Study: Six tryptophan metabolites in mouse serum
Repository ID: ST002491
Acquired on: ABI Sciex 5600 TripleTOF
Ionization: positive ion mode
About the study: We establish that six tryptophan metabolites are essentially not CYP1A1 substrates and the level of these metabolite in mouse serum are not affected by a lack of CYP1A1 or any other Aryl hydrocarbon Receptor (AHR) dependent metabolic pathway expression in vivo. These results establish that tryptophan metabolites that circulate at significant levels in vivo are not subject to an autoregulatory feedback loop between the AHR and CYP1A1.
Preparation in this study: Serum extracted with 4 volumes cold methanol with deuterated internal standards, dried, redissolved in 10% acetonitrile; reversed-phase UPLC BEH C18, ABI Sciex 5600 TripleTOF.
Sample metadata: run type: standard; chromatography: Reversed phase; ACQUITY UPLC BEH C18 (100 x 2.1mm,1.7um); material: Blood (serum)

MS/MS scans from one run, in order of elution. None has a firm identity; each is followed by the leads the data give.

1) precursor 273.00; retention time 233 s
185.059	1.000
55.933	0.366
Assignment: Likely inorganic or metal-containing ion. A better scan would help confirm this.

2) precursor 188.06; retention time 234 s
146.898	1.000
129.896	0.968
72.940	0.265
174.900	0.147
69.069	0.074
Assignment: Likely inorganic or metal-containing ion.

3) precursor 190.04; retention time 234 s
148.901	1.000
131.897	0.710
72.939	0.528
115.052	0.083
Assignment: Likely inorganic or metal-containing ion. A better scan would help confirm this.

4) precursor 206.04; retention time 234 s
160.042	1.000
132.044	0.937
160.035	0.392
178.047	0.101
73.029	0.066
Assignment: Likely siloxane background ion. A better scan would help confirm this.

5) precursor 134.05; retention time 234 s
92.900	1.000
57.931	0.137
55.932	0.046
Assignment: Likely inorganic or metal-containing ion.

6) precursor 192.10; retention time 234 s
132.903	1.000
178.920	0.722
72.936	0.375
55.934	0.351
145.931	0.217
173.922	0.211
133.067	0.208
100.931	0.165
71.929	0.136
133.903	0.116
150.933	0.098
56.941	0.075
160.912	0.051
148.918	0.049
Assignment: Likely inorganic or metal-containing ion.

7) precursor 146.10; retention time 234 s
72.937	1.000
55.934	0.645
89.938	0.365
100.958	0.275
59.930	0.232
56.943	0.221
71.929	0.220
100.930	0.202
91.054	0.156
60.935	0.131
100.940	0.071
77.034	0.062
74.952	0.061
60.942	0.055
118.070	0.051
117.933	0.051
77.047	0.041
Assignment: Likely inorganic or metal-containing ion.

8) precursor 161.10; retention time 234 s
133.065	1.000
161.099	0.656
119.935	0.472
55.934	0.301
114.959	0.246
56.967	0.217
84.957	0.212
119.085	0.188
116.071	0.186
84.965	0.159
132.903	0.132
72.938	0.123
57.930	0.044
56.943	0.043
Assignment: Likely inorganic or metal-containing ion. A better scan would help confirm this.

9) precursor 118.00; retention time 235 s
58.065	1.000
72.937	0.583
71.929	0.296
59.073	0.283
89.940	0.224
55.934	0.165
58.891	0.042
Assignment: Likely inorganic or metal-containing ion.

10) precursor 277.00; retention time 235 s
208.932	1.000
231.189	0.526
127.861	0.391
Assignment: Likely inorganic or metal-containing ion. A better scan would help confirm this.

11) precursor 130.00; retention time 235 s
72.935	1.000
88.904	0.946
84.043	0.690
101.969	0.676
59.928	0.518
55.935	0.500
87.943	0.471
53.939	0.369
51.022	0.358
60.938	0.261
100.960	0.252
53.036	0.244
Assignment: Likely inorganic or metal-containing ion.

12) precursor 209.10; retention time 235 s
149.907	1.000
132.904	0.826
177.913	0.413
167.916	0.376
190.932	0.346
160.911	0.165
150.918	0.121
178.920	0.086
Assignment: Likely inorganic or metal-containing ion.

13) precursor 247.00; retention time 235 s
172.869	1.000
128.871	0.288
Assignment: Likely inorganic or metal-containing ion. A better scan would help confirm this.

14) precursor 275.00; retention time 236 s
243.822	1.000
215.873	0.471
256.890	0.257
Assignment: Likely inorganic or metal-containing ion. A better scan would help confirm this.

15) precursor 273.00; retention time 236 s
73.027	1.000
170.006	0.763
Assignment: Likely inorganic or metal-containing ion. A better scan would help confirm this.
